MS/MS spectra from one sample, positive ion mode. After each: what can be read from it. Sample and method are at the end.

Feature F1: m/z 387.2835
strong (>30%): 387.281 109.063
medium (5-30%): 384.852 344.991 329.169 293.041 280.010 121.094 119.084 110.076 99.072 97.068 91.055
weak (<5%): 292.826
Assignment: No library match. No confident formula. Small ions: 119.084 C9H11+, 91.055 C7H7+. RT 1.3 min.

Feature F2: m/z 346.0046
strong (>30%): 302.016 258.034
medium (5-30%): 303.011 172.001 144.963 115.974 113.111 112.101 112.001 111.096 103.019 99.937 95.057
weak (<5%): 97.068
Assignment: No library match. No confident formula. Precursor loses CO2 to 302.016. Small ions: 112.001 C4H2NO3+. RT 2.1 min.

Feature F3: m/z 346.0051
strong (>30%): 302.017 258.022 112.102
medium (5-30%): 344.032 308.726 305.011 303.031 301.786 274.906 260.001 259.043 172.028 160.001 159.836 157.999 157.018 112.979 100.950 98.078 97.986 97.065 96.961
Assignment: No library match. No confident formula. Precursor loses CO2 to 302.017. Small ions: 97.065 C6H9O+. RT 0.7 min.

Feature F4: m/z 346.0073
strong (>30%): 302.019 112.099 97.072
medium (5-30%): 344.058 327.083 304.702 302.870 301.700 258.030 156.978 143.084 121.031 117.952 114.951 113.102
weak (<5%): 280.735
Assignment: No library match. No confident formula. Precursor loses CO2 to 302.019. Small ions: 143.084 C11H11+. RT 1.4 min.

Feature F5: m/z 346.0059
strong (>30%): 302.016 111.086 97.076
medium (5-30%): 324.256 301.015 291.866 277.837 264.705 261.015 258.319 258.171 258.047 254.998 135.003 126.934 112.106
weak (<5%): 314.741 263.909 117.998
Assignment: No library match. No confident formula. Precursor loses CO2 to 302.016. Small ions: 97.076 C5H9N2+. RT 1.5 min.

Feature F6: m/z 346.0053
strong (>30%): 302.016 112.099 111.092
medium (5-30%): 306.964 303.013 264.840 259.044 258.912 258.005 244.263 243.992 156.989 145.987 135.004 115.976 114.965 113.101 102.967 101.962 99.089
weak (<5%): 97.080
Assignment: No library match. No confident formula. Precursor loses CO2 to 302.016. Small ions: 111.092 C6H11N2+. RT 2.1 min.

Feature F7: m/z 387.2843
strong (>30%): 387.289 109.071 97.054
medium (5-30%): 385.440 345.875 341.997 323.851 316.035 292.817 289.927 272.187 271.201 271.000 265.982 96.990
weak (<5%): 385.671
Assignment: Tentative composition C25H39O3+. A better scan would help confirm this. Much of the strong signal is not assigned to this ion. RT 1.2 min.

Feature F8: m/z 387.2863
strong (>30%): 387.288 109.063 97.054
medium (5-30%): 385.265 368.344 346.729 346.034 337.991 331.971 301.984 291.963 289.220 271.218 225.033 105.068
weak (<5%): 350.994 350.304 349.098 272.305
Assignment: Ion C25H39O3+, likely [M+H]+ of C25H38O3; structure open. Much of the strong signal is not assigned to this ion. RT 1.2 min.

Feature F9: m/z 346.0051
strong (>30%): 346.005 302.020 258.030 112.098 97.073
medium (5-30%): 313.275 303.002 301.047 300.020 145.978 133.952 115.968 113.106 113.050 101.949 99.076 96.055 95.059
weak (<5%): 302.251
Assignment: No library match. No confident formula. Precursor loses HNCO to 303.002. Small ions: 113.106 C6H13N2+. RT 0.5 min.

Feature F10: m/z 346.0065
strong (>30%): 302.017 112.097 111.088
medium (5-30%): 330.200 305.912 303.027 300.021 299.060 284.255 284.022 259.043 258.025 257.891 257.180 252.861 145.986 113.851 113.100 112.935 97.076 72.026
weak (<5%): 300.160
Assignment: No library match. No confident formula. Precursor loses CO2 to 302.017. Small ions: 97.076 C5H9N2+. RT 1.7 min.

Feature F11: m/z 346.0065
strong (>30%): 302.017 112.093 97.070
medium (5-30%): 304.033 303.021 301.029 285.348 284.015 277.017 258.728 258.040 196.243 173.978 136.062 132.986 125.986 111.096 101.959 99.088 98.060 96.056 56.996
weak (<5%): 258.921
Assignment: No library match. No confident formula. Precursor loses CO2 to 302.017. Small ions: 56.996 C2HO2+. RT 0.4 min.

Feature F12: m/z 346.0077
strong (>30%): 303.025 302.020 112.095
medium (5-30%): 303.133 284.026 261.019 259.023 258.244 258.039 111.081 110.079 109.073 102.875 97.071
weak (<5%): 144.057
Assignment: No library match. No confident formula. Precursor loses CO2 to 302.020. Small ions: 111.081 C7H11O+. RT 2.1 min.

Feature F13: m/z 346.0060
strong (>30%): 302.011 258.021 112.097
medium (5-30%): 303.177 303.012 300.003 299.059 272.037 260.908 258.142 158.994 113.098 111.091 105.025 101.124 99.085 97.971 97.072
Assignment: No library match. No confident formula. Precursor loses CH2O2 to 300.003. Small ions: 111.091 C6H11N2+. RT 1.7 min.

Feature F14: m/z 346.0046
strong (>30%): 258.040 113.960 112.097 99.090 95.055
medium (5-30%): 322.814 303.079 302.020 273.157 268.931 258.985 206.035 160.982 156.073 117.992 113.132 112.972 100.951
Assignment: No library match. No confident formula. Small ions: 113.132 C8H17+, 99.090 C5H11N2+. RT 2.3 min.

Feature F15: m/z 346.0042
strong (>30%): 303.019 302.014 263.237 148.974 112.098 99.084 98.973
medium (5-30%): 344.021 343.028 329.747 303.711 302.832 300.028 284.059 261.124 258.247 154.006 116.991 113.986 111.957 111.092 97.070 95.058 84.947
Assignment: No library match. No confident formula. Precursor loses CO2 to 302.014. Small ions: 111.092 C6H11N2+. RT 0.7 min.

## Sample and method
Sample origin: Homo sapiens
Acquired on: micrOTOF-Q II
Study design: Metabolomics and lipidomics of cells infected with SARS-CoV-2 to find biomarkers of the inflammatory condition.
Method: HPLC-MS, micrOTOF-Q II
Study: Study on the metabolomics and lipidomics approach of cells infected by SARS-CoV-2 virus (Brazil)
Keywords: mass spectrometry, metabolomics, lipidomics, SARS-CoV-2
